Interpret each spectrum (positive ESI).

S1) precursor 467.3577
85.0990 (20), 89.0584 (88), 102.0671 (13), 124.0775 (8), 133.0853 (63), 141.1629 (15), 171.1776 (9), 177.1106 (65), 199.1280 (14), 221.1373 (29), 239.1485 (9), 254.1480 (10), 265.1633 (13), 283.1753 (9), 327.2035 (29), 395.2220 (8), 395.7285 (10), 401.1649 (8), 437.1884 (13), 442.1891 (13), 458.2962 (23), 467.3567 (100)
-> Likely formula C24H50O8 ([M+H]+, ion C24H51O8+). A better scan would help confirm this. Eluted at 7.9 min.
Assigned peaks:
  m/z 89.0584 C4H9O2+
  m/z 133.0853 C6H13O3+
  m/z 141.1629 C10H21+
  m/z 221.1373 C10H21O5+
  m/z 265.1633 C12H25O6+
  m/z 467.3567 C24H51O8+ precursor
Chance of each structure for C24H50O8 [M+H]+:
  0.30 CCCCCCCCCCOCCOCCOCCOCCOCCOCCOCCO
  0.70 none of these

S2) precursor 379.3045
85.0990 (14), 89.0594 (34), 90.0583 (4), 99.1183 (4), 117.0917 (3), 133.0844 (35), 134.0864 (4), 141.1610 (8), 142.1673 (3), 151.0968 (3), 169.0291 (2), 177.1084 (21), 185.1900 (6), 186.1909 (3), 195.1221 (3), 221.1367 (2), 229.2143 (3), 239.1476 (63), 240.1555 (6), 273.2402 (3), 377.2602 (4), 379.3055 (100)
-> Candidate ion formulas, none certain: C20H43O6+ 0.60. Top candidate: [M+H]+ of C20H42O6. Assuming C20H43O6+: assigned ions: 273.2402 C16H33O3+, 239.1476 C10H23O6+, 229.2143 C14H29O2+, 195.1221 C8H19O5+, 133.0844 C6H13O3+, 89.0594 C4H9O2+. Eluted at 7.9 min.

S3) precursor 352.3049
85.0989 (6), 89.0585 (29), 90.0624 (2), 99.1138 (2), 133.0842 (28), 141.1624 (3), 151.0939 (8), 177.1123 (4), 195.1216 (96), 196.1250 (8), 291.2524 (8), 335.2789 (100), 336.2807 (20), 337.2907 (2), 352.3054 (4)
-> The ion is C18H42NO5+. Another ion of the same compound would help confirm this. Eluted at 8.0 min.
Assigned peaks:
  m/z 195.1216 C8H19O5+
  m/z 352.3054 C18H42NO5+ precursor

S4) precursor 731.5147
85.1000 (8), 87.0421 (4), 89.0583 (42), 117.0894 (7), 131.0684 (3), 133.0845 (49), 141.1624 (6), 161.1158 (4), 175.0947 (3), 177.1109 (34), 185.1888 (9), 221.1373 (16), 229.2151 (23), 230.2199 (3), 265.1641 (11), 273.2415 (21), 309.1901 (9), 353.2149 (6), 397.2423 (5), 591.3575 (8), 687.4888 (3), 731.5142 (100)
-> Fragments with one fitting formula: 161.1158 C8H17O3+, 141.1624 C10H21+, 85.1000 C6H13+. Eluted at 8.2 min.

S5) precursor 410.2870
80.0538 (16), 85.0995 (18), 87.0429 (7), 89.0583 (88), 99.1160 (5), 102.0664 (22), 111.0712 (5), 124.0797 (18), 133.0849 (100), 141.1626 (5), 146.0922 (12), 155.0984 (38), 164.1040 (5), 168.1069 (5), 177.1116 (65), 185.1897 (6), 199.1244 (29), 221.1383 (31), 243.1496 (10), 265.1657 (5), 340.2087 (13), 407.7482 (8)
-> Fragments with one fitting formula: 141.1626 C10H21+, 133.0849 C6H13O3+, 99.1160 C7H15+, 87.0429 C4H7O2+. Often a marker: 133.0849 (polyethylene glycol unit); isomers are possible. Eluted at 8.2 min.

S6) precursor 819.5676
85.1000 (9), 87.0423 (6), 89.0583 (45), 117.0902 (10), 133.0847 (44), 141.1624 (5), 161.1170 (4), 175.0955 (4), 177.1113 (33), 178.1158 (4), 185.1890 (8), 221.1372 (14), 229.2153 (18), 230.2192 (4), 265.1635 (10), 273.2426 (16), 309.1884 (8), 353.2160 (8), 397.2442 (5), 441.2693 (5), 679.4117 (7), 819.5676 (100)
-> Fragments with one fitting formula: 141.1624 C10H21+, 117.0902 C6H13O2+, 85.1000 C6H13+. Eluted at 8.2 min.

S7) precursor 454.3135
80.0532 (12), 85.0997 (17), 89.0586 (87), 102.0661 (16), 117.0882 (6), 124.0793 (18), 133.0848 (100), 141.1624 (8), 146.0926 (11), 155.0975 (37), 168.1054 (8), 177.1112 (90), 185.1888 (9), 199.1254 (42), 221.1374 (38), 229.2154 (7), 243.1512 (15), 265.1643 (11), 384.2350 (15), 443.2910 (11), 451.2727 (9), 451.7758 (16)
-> Fragments with one fitting formula: 141.1624 C10H21+, 133.0848 C6H13O3+, 89.0586 C4H9O2+. Often a marker: 133.0848 (polyethylene glycol unit), 89.0586 (polyethylene glycol unit); isomers are possible. Candidate ion formulas, none certain: C25H44NO6+ 0.10. Eluted at 8.2 min.

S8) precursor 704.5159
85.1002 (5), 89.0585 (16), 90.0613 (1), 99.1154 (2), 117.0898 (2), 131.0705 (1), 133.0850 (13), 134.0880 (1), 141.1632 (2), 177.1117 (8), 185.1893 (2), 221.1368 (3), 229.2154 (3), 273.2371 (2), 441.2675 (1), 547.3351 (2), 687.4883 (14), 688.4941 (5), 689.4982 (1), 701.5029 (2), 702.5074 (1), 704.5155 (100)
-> Fragments with one fitting formula: 141.1632 C10H21+, 133.0850 C6H13O3+, 89.0585 C4H9O2+, 85.1002 C6H13+. Often a marker: 133.0850 (polyethylene glycol unit), 89.0585 (polyethylene glycol unit); isomers are possible. Eluted at 8.2 min.

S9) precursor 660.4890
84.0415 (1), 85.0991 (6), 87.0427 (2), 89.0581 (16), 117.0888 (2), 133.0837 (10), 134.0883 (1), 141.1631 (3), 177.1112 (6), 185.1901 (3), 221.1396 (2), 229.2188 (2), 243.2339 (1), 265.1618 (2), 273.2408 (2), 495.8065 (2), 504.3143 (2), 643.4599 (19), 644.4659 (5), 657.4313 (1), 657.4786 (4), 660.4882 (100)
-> Best ion formula, uncertain: C32H70NO12+. A better scan would help confirm this. Eluted at 8.3 min.

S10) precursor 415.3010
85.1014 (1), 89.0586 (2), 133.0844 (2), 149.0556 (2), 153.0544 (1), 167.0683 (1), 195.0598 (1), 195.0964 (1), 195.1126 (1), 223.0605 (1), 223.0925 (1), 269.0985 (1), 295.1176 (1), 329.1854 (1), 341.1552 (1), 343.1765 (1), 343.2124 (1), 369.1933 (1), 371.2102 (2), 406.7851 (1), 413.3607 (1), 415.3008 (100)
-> Best ion formula, uncertain: C21H44NaO6+. Another ion of the same compound would help confirm this. Eluted at 8.3 min.

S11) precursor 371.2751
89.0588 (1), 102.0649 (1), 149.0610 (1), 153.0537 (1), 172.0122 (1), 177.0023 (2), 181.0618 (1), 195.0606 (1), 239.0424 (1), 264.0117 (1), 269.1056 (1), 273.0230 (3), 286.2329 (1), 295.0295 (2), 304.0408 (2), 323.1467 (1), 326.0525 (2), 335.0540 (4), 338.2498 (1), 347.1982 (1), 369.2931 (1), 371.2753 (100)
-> The ion is C19H40NaO5+. Another ion of the same compound would help confirm this. Eluted at 8.3 min.

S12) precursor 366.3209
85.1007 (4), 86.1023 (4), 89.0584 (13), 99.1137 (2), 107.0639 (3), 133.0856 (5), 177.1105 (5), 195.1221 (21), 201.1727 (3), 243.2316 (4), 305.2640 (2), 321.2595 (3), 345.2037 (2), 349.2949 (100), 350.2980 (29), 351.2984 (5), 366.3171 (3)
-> Best ion formula, uncertain: C19H44NO5+. Another ion of the same compound would help confirm this. Eluted at 8.4 min.

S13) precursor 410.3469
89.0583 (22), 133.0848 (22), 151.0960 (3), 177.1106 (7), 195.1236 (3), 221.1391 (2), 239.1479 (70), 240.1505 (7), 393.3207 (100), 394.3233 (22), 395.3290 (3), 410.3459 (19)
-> The ion is C21H48NO6+. Another ion of the same compound would help confirm this. Eluted at 8.5 min.

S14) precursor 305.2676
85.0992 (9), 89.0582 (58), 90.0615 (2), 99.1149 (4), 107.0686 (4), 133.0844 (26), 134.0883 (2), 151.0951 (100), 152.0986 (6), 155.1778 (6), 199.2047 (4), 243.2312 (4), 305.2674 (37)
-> Tentatively 2-[2-(2-undecoxyethoxy)ethoxy]ethanol, CCCCCCCCCCCOCCOCCOCCO or a related isomer (C17H36O4, [M+H]+). A better scan would help confirm this. Eluted at 8.5 min.
Assigned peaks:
  m/z 151.0951 C6H15O4+
  m/z 155.1778 C11H23+
  m/z 199.2047 C13H27O+
  m/z 305.2674 C17H37O4+ precursor
Chance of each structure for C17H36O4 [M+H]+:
  0.62 2-[2-(2-undecoxyethoxy)ethoxy]ethanol, CCCCCCCCCCCOCCOCCOCCO
  0.38 none of these

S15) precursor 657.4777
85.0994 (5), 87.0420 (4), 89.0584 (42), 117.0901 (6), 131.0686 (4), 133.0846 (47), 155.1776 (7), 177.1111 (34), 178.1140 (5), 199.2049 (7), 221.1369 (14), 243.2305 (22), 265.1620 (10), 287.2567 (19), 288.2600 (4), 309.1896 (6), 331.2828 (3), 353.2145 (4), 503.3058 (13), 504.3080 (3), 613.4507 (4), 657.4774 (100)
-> Tentatively CCCCCCCCCCCOCCOCCOCCOCCOCCOCCOCCOCCOCCOCCOCCO or a related isomer (C33H68O12, [M+H]+). Eluted at 8.6 min.
Assigned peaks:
  m/z 89.0584 C4H9O2+
  m/z 117.0901 C6H13O2+
  m/z 131.0686 C6H11O3+
  m/z 133.0846 C6H13O3+
  m/z 155.1776 C11H23+
  m/z 199.2049 C13H27O+
  m/z 221.1369 C10H21O5+
  m/z 243.2305 C15H31O2+
  m/z 265.1620 C12H25O6+
  m/z 287.2567 C17H35O3+
  m/z 309.1896 C14H29O7+
  m/z 331.2828 C19H39O4+
  m/z 353.2145 C16H33O8+
  m/z 657.4774 C33H69O12+ precursor
Chance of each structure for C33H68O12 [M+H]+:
  0.18 CCCCCCCCCCCOCCOCCOCCOCCOCCOCCOCCOCCOCCOCCOCCO
  0.82 none of these

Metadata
MS platform: maXis
Study design: Standards and controls accompanying a study of the metabolome of Belizean sediment. The runs include pure compound standards, a resin blank and sediment extracts made with different solvents.
Run type: blank
Method: maXis
Project: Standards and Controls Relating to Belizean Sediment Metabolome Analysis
